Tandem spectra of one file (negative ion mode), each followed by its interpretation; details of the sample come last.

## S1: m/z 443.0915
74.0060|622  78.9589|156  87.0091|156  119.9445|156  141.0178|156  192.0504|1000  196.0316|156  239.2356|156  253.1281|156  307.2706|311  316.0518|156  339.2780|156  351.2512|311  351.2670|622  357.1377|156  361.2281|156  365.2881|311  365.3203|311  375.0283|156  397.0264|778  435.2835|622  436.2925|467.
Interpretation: Fragments with one fitting formula: 87.0091 C3H3O3-. No formula scored well. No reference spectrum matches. The spectrum may be mixed. It comes off at 130 s.

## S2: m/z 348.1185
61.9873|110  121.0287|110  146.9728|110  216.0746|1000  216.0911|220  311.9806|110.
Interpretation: Mass differences fit C5H8O4 to 216.0746. Tentative composition C16H18N3O6-. This scan alone may not settle the call. Estimated probability 0.67. It comes off at 123 s.

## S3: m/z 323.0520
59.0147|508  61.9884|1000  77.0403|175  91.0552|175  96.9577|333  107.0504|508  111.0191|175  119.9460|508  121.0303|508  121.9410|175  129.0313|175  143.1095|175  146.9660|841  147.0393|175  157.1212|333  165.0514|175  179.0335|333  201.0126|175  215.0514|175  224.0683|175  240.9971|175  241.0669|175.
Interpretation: Fragments with one fitting formula: 111.0191 C4H3N2O2-, 77.0403 C6H5-, 59.0147 C2H3O2-. No formula scored well. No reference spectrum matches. The spectrum may be mixed. It comes off at 124 s.

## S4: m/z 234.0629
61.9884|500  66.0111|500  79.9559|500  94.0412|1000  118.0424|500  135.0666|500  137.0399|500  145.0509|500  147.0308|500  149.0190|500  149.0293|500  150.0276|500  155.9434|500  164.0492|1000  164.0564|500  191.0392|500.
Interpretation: Main product ions: 135.0666 C6H7N4-, 94.0412 C4H4N3-. Tentative composition C9H8N5O3-. Estimated probability 0.51. It comes off at 127 s.

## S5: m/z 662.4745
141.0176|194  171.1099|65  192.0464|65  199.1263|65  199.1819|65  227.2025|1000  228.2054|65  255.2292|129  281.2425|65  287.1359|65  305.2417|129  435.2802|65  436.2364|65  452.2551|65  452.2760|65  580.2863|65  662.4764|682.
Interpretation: Fragment formulas: 452.2760 C21H43NO7P-, 227.2025 C14H27O2-, 141.0176 C6H5O4-. Probably PE 30:0, C35H70NO8P, as [M-H]-. Estimated probability 0.88. It comes off at 129 s.

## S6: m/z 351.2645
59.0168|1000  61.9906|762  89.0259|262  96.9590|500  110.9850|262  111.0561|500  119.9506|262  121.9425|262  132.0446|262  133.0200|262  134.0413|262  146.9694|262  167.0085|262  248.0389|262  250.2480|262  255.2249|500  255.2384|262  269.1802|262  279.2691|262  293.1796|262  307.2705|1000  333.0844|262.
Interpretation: Tentative composition C20H35N2O3-. Possibly formed in the source. Some main peaks are unassigned, so the spectrum may be mixed. It comes off at 122 s.

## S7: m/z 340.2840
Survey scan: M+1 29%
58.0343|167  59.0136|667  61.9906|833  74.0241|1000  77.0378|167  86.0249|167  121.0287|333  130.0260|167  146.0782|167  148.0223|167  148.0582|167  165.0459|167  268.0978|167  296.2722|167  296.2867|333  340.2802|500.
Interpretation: Fragments with one fitting formula: 86.0249 C3H4NO2-, 74.0241 C2H4NO2-, 59.0136 C2H3O2-. No formula scored well. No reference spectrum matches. It comes off at 126 s.

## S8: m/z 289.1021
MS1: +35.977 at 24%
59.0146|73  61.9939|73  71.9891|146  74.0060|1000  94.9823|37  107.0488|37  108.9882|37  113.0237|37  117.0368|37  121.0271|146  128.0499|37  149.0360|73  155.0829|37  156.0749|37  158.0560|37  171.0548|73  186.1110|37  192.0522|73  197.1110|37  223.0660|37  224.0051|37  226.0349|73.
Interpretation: Fragment formulas: 226.0349 C13H8NOS-, 171.0548 C10H7N2O-, 149.0360 C7H5N2O2-, 74.0060 C2H4NS-, 59.0146 C2H3O2-. Ion C15H17N2O2S-, likely [M-H]- of C15H18N2O2S; structure open. Estimated probability 0.75. It comes off at 129 s.
Structure candidates for C15H18N2O2S [M-H]-, most likely first: CC1(C)CN2C(=O)C(NC(=O)Cc3ccccc3)C2S1 (in silico) 0.12; none of these 0.88

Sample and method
Source: Homo sapiens
Mass spectrometer: ABI Sciex 6600 TripleTOF
Strain: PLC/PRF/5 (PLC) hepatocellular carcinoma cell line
Material: Cultured cells
Genotype: wild type
Sample: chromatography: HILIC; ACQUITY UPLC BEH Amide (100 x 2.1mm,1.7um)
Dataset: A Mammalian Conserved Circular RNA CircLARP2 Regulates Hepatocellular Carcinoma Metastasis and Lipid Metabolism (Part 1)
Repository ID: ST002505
